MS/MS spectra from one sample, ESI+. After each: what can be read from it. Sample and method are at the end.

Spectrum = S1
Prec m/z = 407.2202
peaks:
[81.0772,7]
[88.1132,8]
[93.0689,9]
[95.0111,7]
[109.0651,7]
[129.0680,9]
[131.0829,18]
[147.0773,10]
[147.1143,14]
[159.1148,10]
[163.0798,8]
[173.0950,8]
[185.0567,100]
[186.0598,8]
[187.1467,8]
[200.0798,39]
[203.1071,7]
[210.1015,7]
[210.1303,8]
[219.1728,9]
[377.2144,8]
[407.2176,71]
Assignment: Small ions: 109.0651 C7H9O+. Formula: undetermined. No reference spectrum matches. tR 6.9 min.

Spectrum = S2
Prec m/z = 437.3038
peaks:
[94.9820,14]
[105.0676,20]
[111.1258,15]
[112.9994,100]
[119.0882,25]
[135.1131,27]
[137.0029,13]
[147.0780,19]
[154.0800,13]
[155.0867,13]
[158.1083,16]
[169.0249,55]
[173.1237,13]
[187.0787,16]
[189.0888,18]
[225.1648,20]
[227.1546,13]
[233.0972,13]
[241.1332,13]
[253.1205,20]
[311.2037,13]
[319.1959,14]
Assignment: Small ions: 135.1131 C5H15N2O2+. Formula: undetermined. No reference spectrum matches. tR 7.8 min.

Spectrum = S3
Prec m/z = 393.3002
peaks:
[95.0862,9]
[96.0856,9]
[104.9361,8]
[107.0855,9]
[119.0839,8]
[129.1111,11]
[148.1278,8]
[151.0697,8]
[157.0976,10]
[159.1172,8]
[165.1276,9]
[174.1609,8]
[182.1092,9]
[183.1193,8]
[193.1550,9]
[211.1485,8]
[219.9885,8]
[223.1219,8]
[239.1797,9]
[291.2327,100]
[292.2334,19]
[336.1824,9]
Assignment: Best ion formula, uncertain: C24H41O4+. Estimated probability 0.86. tR 8.2 min.
Peak assignments: m/z 95.0862 C7H11+ | m/z 107.0855 C8H11+ | m/z 159.1172 C12H15+ | m/z 165.1276 C11H17O+ | m/z 211.1485 C16H19+ | m/z 291.2327 C19H31O2+

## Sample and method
Study organism: Porites
Instrument: maXis
Method: maXis QTOF
Title: Coral Interface Metabolomics
Accession: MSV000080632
